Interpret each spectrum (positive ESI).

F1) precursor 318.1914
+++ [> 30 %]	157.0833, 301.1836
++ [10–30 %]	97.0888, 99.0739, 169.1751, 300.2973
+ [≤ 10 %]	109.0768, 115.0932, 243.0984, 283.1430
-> Composition C15H28NO6+; not identified further. A better scan would help confirm this. Some main peaks are unassigned, so the spectrum may be mixed. Retention 9.8 min.

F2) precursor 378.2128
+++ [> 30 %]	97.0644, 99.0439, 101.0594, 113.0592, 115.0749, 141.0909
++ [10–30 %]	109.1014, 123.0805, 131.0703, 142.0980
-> By mass alone: 141.0909 C8H13O2+, 131.0703 C6H11O3+, 123.0805 C8H11O+, 109.1014 C8H13+, 99.0439 C5H7O2+. Candidate ion formulas, none certain: C17H32NO8+, score 0.44. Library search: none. Retention 10.0 min.

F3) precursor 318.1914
+++ [> 30 %]	97.0646 [C6H9O+], 99.0439 [C5H7O2+], 115.0753 [C6H11O2+], 157.0860 [C8H13O3+]
++ [10–30 %]	101.0595 [C5H9O2+]
+ [≤ 10 %]	95.0853 [C7H11+], 109.0645 [C7H9O+], 113.0597 [C6H9O2+], 145.0493 [C6H9O4+], 318.1899 [C15H28NO6+ precursor]
-> C15H28NO6+; most likely C15H24O6 as [M+NH4]+. No structure assigned. Retention 10.0 min.
Possible structures for C15H24O6 [M+NH4]+ (probability): CC=COC1C(C2COC(C)(C)O2)OC2OC(C)(C)OC21: 11%; not listed: 89%

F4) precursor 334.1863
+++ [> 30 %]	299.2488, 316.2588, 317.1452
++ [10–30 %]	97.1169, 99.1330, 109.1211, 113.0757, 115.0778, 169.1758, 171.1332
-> Composition C15H28NO7+; not identified further. A better scan would help confirm this. Some main peaks are unassigned, so the spectrum may be mixed. Retention 9.8 min.

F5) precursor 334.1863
+++ [> 30 %]	97.0646 [C6H9O+], 99.0441 [C5H7O2+], 101.0597 [C5H9O2+], 109.0648 [C7H9O+], 113.0596 [C6H9O2+], 115.0753 [C6H11O2+], 131.0707 [C6H11O3+], 169.0866 [C9H13O3+], 215.1281 [C11H19O4+]
++ [10–30 %]	241.2719
-> C15H28NO7+; most likely C15H24O7 as [M+NH4]+. No structure assigned. A better scan would help confirm this. Retention 10.0 min.

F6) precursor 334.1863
+++ [> 30 %]	97.0646 [C6H9O+], 99.0439 [C5H7O2+], 101.0596 [C5H9O2+], 109.0648 [C7H9O+], 113.0595 [C6H9O2+], 115.0757 [C6H11O2+], 169.0859 [C9H13O3+], 215.1277 [C11H19O4+]
++ [10–30 %]	95.0860 [C7H11+], 131.0709 [C6H11O3+]
-> C15H28NO7+; most likely C15H24O7 as [M+NH4]+. No structure assigned. A better scan would help confirm this. Retention 9.8 min.

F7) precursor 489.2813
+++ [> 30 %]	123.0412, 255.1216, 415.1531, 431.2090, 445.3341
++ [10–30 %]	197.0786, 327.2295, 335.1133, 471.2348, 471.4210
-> Mass differences fit C6H10O5 to 327.2295. No formula scored well. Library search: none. Retention 9.7 min.

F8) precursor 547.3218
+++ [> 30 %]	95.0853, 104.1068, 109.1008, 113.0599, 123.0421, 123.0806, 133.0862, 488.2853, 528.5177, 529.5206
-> By mass alone: 133.0862 C6H13O3+, 123.0806 C8H11O+, 113.0599 C6H9O2+, 109.1008 C8H13+, 104.1068 C5H14NO+, 95.0853 C7H11+. No formula scored well. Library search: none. Retention 9.9 min.

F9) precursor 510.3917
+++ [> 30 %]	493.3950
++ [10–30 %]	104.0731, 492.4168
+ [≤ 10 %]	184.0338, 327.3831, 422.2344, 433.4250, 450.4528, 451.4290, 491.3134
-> Best ion formula, uncertain: C26H57NO6P+. A better scan would help confirm this. Some main peaks are unassigned, so the spectrum may be mixed. Retention 10.1 min.

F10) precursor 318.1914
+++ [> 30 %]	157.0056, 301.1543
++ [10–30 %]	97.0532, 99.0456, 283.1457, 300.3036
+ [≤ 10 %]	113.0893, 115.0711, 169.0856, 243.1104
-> Composition C15H28NO6+; not identified further. A better scan would help confirm this. Retention 10.0 min.

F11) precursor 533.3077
+++ [> 30 %]	95.0853 [C7H11+], 97.0646 [C6H9O+], 109.1013 [C8H13+], 123.0416 [C5H8NaO2+], 133.0858, 197.0794 [C8H14NaO4+], 255.1209 [C11H20NaO5+], 279.2326 [C18H31O2+], 473.2861 [C26H42NaO6+], 497.4392
-> Best ion formula, uncertain: C28H46NaO8+. Retention 9.7 min.

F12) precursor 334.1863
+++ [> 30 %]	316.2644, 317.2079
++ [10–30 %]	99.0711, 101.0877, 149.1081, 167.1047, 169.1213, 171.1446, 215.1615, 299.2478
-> Composition C15H28NO7+; not identified further. A better scan would help confirm this. Some main peaks are unassigned, so the spectrum may be mixed. Retention 10.0 min.

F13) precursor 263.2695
+++ [> 30 %]	132.1385 [C7H18NO+]
++ [10–30 %]	104.9923
+ [≤ 10 %]	109.1012, 137.0963, 203.1065, 217.1593, 245.1176, 245.1542, 245.1909, 245.2269
-> Best ion formula, uncertain: C14H35N2O2+. Retention 9.9 min.

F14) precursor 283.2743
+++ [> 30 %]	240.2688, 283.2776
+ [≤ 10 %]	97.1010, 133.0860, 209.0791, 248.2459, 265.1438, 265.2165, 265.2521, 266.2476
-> Mass differences fit HNCO to 240.2688. Candidate ion formulas, none certain: C17H35N2O+, score 0.81. If right, neutral C17H34N2O, [M+H]+. If C17H35N2O+: assigned ions: 266.2476 C17H32NO+, 240.2688 C16H34N+. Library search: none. Retention 9.9 min.

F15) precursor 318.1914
+++ [> 30 %]	97.0646 [C6H9O+], 99.0439 [C5H7O2+], 115.0754 [C6H11O2+], 157.0861 [C8H13O3+]
++ [10–30 %]	101.0596 [C5H9O2+]
+ [≤ 10 %]	113.0600 [C6H9O2+], 125.0601 [C7H9O2+], 141.0910 [C8H13O2+], 145.0499 [C6H9O4+], 318.1929 [C15H28NO6+ precursor]
-> C15H28NO6+; most likely C15H24O6 as [M+NH4]+. No structure assigned. Retention 9.8 min.
Possible structures for C15H24O6 [M+NH4]+ (probability): CC=COC1C(C2COC(C)(C)O2)OC2OC(C)(C)OC21: 11%; not listed: 89%

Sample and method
Mass spectrometer: LTQ Velos ETD
Method: LC-MS/MS lipidomics positive mode
Run type: pooled QC
Data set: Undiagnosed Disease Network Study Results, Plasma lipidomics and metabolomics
